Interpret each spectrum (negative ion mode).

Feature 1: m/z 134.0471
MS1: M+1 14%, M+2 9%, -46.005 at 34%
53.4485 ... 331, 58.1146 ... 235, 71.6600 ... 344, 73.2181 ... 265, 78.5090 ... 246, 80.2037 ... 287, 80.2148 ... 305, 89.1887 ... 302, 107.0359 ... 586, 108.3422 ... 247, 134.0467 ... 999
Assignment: The ion is C5H4N5-. This scan alone may not settle the call. Much of the strong signal is not assigned to this ion. Retention 458 s. Energy setting: 35.

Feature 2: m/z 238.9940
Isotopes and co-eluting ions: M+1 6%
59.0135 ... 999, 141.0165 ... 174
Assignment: Likely salt cluster ion: C4H9O8PNa-. (p = 0.97). Retention 458 s. Energy setting: 35.

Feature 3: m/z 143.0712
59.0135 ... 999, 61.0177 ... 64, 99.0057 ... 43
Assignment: Ion C7H11O3-, likely [M-H]- of C7H12O3; structure open. (p = 0.77) The spectrum may be mixed. Retention 463 s. Energy setting: 35.
Fragment ions: 59.0135: C2H3O2- (loss of C5H8O)

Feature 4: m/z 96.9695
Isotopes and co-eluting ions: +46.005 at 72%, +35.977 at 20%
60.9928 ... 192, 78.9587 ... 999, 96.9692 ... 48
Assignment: The ion is H2O4P-. May be an in-source fragment. (p = 0.95). Retention 455 s. Energy setting: 35.
Fragment ions: 96.9692: H2O4P- precursor; 78.9587: O3P- (loss of H2O)

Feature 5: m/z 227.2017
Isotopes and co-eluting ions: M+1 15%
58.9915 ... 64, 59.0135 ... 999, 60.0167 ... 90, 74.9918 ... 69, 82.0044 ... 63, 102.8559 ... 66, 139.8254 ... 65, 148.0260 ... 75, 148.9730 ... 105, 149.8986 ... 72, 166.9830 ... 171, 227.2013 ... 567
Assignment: Ion C14H27O2-, likely [M-H]- of C14H28O2; structure open. This scan alone may not settle the call. (p = 0.72). Retention 461 s. Energy setting: 35.
Chance of each structure for C14H28O2 [M-H]-: Dodecyl acetate, CCCCCCCCCCCCOC(C)=O, p=0.22; not listed, p=0.78
Fragment ions: 227.2013: C14H27O2- precursor; 59.0135: C2H3O2-

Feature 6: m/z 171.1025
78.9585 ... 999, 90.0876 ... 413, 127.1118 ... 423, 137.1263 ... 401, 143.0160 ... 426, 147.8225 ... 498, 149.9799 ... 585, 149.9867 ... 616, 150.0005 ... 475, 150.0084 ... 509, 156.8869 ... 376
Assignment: Ion formula probably C9H15O3-. This scan alone may not settle the call. Much of the strong signal is not assigned to this ion. The spectrum may be mixed. Retention 460 s. Energy setting: 35.

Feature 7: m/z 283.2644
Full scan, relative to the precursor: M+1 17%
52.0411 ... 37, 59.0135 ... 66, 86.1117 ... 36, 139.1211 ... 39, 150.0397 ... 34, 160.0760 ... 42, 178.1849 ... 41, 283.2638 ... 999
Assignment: The ion is C18H35O2-. Retention 461 s. Energy setting: 35.

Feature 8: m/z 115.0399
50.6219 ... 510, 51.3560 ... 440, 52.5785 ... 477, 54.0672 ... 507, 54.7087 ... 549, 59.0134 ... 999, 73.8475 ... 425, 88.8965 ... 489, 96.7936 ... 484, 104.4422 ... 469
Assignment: The ion is C5H7O3-. This scan alone may not settle the call. Much of the strong signal is not assigned to this ion. The spectrum may be mixed. Retention 458 s. Energy setting: 35.

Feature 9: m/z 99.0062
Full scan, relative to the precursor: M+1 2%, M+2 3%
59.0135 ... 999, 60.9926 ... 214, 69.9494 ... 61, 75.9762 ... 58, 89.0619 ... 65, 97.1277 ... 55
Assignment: Likely salt cluster ion: C2H4O3Na-. This scan alone may not settle the call. (p = 0.95). Retention 459 s. Energy setting: 35.

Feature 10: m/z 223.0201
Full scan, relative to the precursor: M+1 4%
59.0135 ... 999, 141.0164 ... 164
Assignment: Likely salt cluster ion: C6H9O6Na2-. (p = 0.97). Retention 459 s. Energy setting: 35.

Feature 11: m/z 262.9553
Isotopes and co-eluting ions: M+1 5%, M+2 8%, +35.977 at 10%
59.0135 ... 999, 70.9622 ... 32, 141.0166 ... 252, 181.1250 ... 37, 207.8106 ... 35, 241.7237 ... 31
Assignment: Likely salt cluster ion: C4H6O8ClNa2-. This scan alone may not settle the call. (p = 0.95). Retention 456 s. Energy setting: 35.

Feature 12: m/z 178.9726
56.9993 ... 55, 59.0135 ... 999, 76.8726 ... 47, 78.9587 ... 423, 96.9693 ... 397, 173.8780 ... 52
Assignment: Likely salt cluster ion: C2H5O6PNa-. (p = 0.96) The spectrum may be mixed. Retention 458 s. Energy setting: 35.

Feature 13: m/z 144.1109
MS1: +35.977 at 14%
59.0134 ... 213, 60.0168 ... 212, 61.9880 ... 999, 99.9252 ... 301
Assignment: Ion formula probably C8H15O2-. The selected precursor is its M+1 isotope peak. Retention 460 s. Energy setting: 35.

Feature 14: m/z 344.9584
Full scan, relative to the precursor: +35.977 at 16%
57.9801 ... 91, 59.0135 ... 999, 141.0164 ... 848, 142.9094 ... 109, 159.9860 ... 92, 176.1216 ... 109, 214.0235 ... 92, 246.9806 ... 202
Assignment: Neutral losses: H3PO4 to 246.9806. Retention 456 s. Energy setting: 35.

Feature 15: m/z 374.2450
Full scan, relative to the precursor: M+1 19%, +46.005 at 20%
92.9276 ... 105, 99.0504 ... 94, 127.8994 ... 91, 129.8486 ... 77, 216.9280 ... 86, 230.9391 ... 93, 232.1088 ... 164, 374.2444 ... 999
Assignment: Ion formula probably C21H32N3O3-. Another ion of the same compound would help confirm this. Retention 460 s. Energy setting: 35.

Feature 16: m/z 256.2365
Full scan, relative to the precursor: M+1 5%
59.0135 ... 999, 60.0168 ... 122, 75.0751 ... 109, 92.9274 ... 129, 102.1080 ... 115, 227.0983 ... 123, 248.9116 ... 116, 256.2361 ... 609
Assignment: Ion C16H31O2-, likely [M-H]- of C16H32O2; structure open. The selected precursor is its M+1 isotope peak. (p = 0.74). Retention 460 s. Energy setting: 35.

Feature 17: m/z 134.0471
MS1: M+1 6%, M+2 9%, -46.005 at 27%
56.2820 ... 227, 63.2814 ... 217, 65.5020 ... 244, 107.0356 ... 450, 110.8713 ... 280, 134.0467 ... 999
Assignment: The ion is C5H4N5-. This scan alone may not settle the call. Retention 463 s. Energy setting: 35.

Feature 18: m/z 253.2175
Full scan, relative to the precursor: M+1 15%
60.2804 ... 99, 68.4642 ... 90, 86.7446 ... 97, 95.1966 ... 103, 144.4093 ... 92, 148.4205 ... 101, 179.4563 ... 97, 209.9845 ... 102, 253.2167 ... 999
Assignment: Ion formula probably C16H29O2-. This scan alone may not settle the call. Retention 461 s. Energy setting: 35.

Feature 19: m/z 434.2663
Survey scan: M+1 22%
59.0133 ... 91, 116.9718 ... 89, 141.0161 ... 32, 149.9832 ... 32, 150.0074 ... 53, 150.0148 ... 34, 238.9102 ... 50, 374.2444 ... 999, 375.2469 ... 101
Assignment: Ion C23H36N3O5-, likely [M+CH3COO]- of C21H33N3O3; structure open. Likely class: Benzene and substituted derivatives. (p = 0.76). Retention 458 s. Energy setting: 35.
Chance of each structure for C21H33N3O3 [M+CH3COO]-: CC(C)(C)C(=O)Nc1cc(NC(=O)C(C)(C)C)cc(NC(=O)C(C)(C)C)c1, p=0.40; N-[3,5-bis(3-methylbutanoylamino)phenyl]-3-methylbutanamide, CC(C)CC(=O)Nc1cc(NC(=O)CC(C)C)cc(NC(=O)CC(C)C)c1, p=0.04; not listed, p=0.56
Fragment ions: 374.2444: C21H32N3O3- (loss of C2H4O2); 59.0133: C2H3O2-

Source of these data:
Organism: Vibrio cholerae
Instrument: Thermo Fusion Orbitrap
Material: bacterial cells
Method: hilic neg
Strain: N16961 background
Genotype: wild type
Sample: sample source: Bacterial origin
Title: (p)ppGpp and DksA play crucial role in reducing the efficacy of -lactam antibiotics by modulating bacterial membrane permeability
